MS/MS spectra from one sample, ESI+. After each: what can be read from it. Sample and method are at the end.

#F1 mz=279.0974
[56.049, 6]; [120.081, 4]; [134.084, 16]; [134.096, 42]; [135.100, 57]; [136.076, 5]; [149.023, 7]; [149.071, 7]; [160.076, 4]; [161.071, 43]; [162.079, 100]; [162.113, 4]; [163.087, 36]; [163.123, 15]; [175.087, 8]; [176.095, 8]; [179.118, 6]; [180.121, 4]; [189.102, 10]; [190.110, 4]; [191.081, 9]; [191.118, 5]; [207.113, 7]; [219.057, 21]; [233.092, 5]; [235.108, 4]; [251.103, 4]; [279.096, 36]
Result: Tentative composition C13H15N2O5+. RT 164 s.
Peak assignments: 56.049 = C3H6N+; 134.084 = C8H10N2+•; 134.096 = C9H12N+ (loss of C4H3NO5); 136.076 = C8H10NO+ (loss of C5H5NO4); 149.023 = C8H5O3+ (loss of C5H10N2O2); 149.071 = C8H9N2O+ (loss of C5H6O4); 161.071 = C9H9N2O+ (loss of C4H6O4); 162.079 = C9H10N2O+•; 163.087 = C9H11N2O+ (loss of C4H4O4); 163.123 = C10H15N2+ (loss of C3O5); 175.087 = C10H11N2O+ (loss of C3H4O4); 179.118 = C10H15N2O+ (loss of C3O4); 189.102 = C11H13N2O+ (loss of C2H2O4); 191.081 = C10H11N2O2+ (loss of C3H4O3); 191.118 = C11H15N2O+ (loss of C2O4); 207.113 = C11H15N2O2+ (loss of C2O3); 233.092 = C12H13N2O3+ (loss of CH2O2); 235.108 = C12H15N2O3+ (loss of CO2); 279.096 = C13H15N2O5+ (precursor)

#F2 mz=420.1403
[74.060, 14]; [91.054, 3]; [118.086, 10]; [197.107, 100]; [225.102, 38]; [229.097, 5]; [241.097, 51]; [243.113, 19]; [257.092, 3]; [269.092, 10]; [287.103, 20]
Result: Tentative formulas, best first: C19H22N3O8+ (100% of fragment height). Top candidate: [M+H]+ of C19H21N3O8. Under C19H22N3O8+: peaks explained: 287.103 C15H15N2O4+, 269.092 C15H13N2O3+, 243.113 C14H15N2O2+, 241.097 C14H13N2O2+, 229.097 C13H13N2O2+, 225.102 C14H13N2O+, 197.107 C13H13N2+, 118.086 C5H12NO2+, 74.060 C3H8NO+. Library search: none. RT 165 s.

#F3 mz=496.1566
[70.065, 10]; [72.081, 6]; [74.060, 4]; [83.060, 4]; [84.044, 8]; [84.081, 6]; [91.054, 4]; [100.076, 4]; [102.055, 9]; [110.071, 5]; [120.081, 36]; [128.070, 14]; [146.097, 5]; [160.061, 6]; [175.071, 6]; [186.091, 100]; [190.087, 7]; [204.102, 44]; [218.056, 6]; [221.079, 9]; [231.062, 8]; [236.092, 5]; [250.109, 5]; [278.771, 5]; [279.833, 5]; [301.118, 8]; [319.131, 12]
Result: By mass alone: 128.070 C6H10NO2+, 120.081 C8H10N+, 102.055 C4H8NO2+, 84.081 C5H10N+, 84.044 C4H6NO+, 72.081 C4H10N+, 70.065 C4H8N+. Possible markers: 120.081 (phenylalanine immonium). No confident formula. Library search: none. RT 166 s.

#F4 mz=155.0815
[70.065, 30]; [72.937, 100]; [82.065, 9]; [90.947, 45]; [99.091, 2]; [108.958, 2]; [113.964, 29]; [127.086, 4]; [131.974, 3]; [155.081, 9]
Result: Composition C7H11N2O2+; not identified further. May be an in-source fragment. Much of the strong signal is not assigned to this ion. RT 167 s.

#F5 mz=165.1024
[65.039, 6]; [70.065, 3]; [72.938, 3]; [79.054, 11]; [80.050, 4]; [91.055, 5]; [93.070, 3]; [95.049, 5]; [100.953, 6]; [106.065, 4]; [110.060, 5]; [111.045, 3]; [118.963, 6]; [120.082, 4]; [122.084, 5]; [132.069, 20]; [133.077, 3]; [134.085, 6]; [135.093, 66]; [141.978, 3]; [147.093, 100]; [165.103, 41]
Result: Tentative composition C9H13N2O+. May be an in-source fragment. RT 168 s.

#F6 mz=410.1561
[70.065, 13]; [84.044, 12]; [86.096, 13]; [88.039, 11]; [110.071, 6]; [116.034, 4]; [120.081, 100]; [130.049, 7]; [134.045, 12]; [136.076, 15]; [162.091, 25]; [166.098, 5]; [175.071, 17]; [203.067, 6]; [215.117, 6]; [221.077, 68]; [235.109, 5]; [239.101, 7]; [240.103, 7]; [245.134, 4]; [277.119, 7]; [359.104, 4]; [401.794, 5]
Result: Tentative composition C18H24N3O8+. RT 169 s.
Chance of each structure for C18H23N3O8 [M+H]+: Phe-Glu-Asp, NC(Cc1ccccc1)C(=O)NC(CCC(=O)O)C(=O)NC(CC(=O)O)C(=O)O (7%); CC(=O)NC(Cc1ccccc1)C(=O)NC(CO)C(=O)NC(CC(=O)O)C(=O)O (in silico) (3%); not listed (90%)
Peak assignments: 70.065 = C4H8N+; 84.044 = C4H6NO+; 86.096 = C5H12N+; 88.039 = C3H6NO2+; 110.071 = C5H8N3+; 116.034 = C4H6NO3+; 120.081 = C8H10N+; 130.049 = C5H8NO3+; 134.045 = C4H8NO4+; 136.076 = C8H10NO+; 162.091 = C10H12NO+; 175.071 = C6H11N2O4+; 203.067 = C7H11N2O5+; 221.077 = C7H13N2O6+ (loss of C11H11NO2)

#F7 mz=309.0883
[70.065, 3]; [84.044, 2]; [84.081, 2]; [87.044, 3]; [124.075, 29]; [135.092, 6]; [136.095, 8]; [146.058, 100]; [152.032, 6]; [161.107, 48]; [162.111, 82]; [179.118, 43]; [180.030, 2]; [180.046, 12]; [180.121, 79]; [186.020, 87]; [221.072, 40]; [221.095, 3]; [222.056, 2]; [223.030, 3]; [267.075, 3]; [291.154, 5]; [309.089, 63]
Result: Mass differences fit C5H7NO3 to 180.046. By mass alone: 124.075 C7H10NO+. No confident formula. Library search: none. RT 169 s.

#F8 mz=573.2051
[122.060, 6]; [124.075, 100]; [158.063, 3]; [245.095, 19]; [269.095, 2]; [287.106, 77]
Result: The ion at 287.106 would be the monomer if this is a proton-bound dimer. By mass alone: 124.075 C7H10NO+, 122.060 C7H8NO+. Tentative formulas, best first: C32H33N2O6S+ (100% of fragment height). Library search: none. RT 169 s.

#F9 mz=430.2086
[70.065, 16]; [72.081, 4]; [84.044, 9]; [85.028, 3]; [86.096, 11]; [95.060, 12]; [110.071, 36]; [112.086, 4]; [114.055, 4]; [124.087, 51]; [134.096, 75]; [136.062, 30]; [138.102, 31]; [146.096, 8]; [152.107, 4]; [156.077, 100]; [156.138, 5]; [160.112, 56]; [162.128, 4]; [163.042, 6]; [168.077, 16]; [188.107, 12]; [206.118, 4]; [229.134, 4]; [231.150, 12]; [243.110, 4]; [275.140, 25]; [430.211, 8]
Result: Tentative formulas, best first: C21H28N5O5+ (92% of fragment height). Top candidate: [M+H]+ of C21H27N5O5. Under C21H28N5O5+: fragment formulas: 231.150 C14H19N2O+, 229.134 C14H17N2O+, 206.118 C12H16NO2+, 188.107 C12H14NO+, 168.077 C7H10N3O2+, 160.112 C11H14N+, 156.138 C9H18NO+, 156.077 C6H10N3O2+, 146.096 C10H12N+, 138.102 C7H12N3+, 136.062 C5H6N5+, 134.096 C9H12N+, 124.087 C6H10N3+, 110.071 C5H8N3+, 95.060 C5H7N2+, 86.096 C5H12N+, 84.044 C4H6NO+, 70.065 C4H8N+. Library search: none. RT 170 s.

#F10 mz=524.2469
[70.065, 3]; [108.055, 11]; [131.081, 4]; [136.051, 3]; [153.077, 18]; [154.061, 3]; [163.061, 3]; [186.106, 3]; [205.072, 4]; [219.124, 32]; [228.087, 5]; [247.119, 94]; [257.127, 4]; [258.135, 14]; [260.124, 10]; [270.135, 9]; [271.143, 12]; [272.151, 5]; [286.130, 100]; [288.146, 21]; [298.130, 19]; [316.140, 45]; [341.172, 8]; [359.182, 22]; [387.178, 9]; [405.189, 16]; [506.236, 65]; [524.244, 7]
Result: Mass differences fit H2O to 506.236. By mass alone: 153.077 C6H9N4O+, 108.055 C5H6N3+. No confident formula. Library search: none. RT 171 s.

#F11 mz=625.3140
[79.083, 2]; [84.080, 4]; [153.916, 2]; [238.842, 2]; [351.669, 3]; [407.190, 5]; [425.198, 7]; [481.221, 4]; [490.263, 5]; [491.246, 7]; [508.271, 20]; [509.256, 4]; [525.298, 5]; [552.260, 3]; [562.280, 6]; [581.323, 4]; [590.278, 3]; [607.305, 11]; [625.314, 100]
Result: Mass differences fit CO2 to 581.323. By mass alone: 84.080 C5H10N+. Possible markers: 84.080 (lysine or pipecolate immonium). No confident formula. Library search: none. RT 171 s.

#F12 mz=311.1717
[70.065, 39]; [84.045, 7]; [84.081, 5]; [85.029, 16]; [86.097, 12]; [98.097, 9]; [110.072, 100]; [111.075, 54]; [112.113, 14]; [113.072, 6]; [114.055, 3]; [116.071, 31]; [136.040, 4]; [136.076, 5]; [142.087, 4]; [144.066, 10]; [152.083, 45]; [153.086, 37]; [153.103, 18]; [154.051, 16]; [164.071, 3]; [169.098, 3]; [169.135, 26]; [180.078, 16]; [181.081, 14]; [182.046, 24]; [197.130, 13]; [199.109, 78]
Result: Ion C14H23N4O4+, likely [M+H]+ of C14H22N4O4; structure open. RT 172 s.
Peak assignments: 70.065 = C4H8N+; 84.045 = C4H6NO+; 84.081 = C5H10N+; 85.029 = C4H5O2+; 86.097 = C5H12N+; 98.097 = C6H12N+; 110.072 = C5H8N3+; 112.113 = C7H14N+ (loss of C7H9N3O4); 113.072 = C5H9N2O+ (loss of C9H14N2O3); 116.071 = C5H10NO2+ (loss of C9H13N3O2); 136.076 = C8H10NO+ (loss of C6H13N3O3); 144.066 = C6H10NO3+ (loss of C8H13N3O); 152.083 = C9H12O2+•; 153.086 = C4H13N2O4+ (loss of C10H10N2); 180.078 = C10H12O3+•; 199.109 = C12H13N3+•

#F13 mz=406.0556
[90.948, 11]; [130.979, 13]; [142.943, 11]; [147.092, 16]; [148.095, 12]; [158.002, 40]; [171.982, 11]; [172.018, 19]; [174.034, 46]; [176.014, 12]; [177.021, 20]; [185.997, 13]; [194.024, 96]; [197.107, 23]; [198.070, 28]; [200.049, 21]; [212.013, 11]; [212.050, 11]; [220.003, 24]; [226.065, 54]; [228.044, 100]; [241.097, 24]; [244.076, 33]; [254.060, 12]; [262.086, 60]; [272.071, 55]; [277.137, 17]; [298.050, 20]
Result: Tentative formulas, best first: C13H16N3O10S+ (92% of fragment height). Top candidate: [M+H]+ of C13H15N3O10S. Under C13H16N3O10S+: assigned ions: 298.050 C7H12N3O10+, 254.060 C10H12N3O3S+, 212.013 C7H6N3O3S+, 200.049 C7H10N3O2S+, 198.070 C8H12N3OS+, 185.997 C5H4N3O3S+, 177.021 C6H9O4S+, 171.982 C4H2N3O3S+, 158.002 C4H4N3O2S+, 147.092 C9H11N2+, 130.979 C4H3O3S+. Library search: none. RT 173 s.

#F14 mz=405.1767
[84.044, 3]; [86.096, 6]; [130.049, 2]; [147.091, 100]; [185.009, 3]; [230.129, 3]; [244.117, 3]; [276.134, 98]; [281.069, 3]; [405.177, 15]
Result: Mass differences fit C5H7NO3 to 276.134. Tentative formulas, best first: C19H25N4O6+ (90% of fragment height). Top candidate: [M+H]+ of C19H24N4O6. Under C19H25N4O6+: fragment formulas: 276.134 C14H18N3O3+, 147.091 C9H11N2+, 86.096 C5H12N+. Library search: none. RT 173 s.

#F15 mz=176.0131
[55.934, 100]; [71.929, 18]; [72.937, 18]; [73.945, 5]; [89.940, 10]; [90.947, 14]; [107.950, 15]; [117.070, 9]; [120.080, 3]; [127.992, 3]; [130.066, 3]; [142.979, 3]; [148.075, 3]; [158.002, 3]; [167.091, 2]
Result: Likely inorganic or metal-containing ion. RT 173 s.

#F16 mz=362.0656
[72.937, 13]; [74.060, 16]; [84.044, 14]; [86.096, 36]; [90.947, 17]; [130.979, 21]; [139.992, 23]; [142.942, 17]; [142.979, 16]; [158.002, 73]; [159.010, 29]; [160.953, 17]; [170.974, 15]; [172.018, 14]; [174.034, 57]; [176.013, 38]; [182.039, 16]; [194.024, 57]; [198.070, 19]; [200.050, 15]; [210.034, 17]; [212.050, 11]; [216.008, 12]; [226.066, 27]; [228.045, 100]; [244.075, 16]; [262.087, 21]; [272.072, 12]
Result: Probably not a sample metabolite as such: iron adduct ion, FeC13H22O8+. RT 174 s.

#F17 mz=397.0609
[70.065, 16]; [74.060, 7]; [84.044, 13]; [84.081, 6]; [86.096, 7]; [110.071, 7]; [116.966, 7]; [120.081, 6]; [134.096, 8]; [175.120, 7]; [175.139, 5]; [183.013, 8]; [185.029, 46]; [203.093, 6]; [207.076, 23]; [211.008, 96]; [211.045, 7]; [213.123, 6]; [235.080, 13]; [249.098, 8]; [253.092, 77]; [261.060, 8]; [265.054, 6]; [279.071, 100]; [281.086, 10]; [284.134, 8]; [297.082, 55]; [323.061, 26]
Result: By mass alone: 134.096 C9H12N+, 120.081 C8H10N+, 110.071 C5H8N3+, 86.096 C5H12N+, 84.081 C5H10N+, 84.044 C4H6NO+, 74.060 C3H8NO+, 70.065 C4H8N+. Possible markers: 70.065 (proline immonium). No confident formula. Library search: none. RT 174 s.

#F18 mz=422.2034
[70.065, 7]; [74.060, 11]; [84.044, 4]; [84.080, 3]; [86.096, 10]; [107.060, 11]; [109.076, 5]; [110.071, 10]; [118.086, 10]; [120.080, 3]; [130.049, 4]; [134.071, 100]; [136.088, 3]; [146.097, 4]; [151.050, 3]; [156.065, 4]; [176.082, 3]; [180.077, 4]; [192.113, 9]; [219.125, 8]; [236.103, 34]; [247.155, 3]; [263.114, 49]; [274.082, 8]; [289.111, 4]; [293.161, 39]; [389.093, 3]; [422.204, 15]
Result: Tentative composition C19H28N5O6+. This ion alone may not settle the call. RT 176 s.
Peak assignments: 70.065 = C4H8N+; 74.060 = C3H8NO+; 86.096 = C5H12N+; 107.060 = C6H7N2+; 109.076 = C6H9N2+; 110.071 = C5H8N3+; 118.086 = C5H12NO2+; 134.071 = C7H8N3+; 192.113 = C10H14N3O+; 236.103 = C11H14N3O3+ (loss of C8H14N2O3); 263.114 = C12H15N4O3+ (loss of C7H13NO3); 274.082 = C13H12N3O4+ (loss of C6H16N2O2); 422.204 = C19H28N5O6+ (precursor)

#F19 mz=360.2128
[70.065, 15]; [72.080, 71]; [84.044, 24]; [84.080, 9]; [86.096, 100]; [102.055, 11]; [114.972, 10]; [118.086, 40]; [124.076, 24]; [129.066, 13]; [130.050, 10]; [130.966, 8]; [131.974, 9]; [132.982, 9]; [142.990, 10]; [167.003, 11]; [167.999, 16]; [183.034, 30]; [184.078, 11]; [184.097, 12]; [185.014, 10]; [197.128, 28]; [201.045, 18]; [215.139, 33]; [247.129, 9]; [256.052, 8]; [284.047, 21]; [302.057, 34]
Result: Tentative composition C16H30N3O6+. RT 177 s.
Chance of each structure for C16H29N3O6 [M+H]+: Ile-Glu-Val, CCC(C)C(N)C(=O)NC(CCC(=O)O)C(=O)NC(C(=O)O)C(C)C (11%); Glu-Ile-Val, CCC(C)C(NC(=O)C(N)CCC(=O)O)C(=O)NC(C(=O)O)C(C)C (8%); CCCC(NC(=O)C(CC(C)C)NC(=O)CCC(N)C(=O)O)C(=O)O (7%); Leu-Glu-Val, CC(C)CC(N)C(=O)NC(CCC(=O)O)C(=O)NC(C(=O)O)C(C)C (6%); not listed (68%)
Peak assignments: 70.065 = C4H8N+; 72.080 = C4H10N+; 84.044 = C4H6NO+; 84.080 = C5H10N+; 86.096 = C5H12N+; 102.055 = C4H8NO2+; 118.086 = C5H12NO2+; 124.076 = C7H10NO+; 129.066 = C5H9N2O2+; 130.050 = C5H8NO3+; 184.097 = C9H14NO3+ (loss of C7H16N2O3); 197.128 = C10H17N2O2+ (loss of C6H13NO4); 215.139 = C10H19N2O3+ (loss of C6H11NO3); 247.129 = C10H19N2O5+ (loss of C6H11NO)

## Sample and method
Source: Amycolatopsis japonicum
Instrument: Orbitrap ID-X
Preparation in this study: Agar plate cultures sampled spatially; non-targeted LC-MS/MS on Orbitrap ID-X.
Run details: setting: agar plate
Project: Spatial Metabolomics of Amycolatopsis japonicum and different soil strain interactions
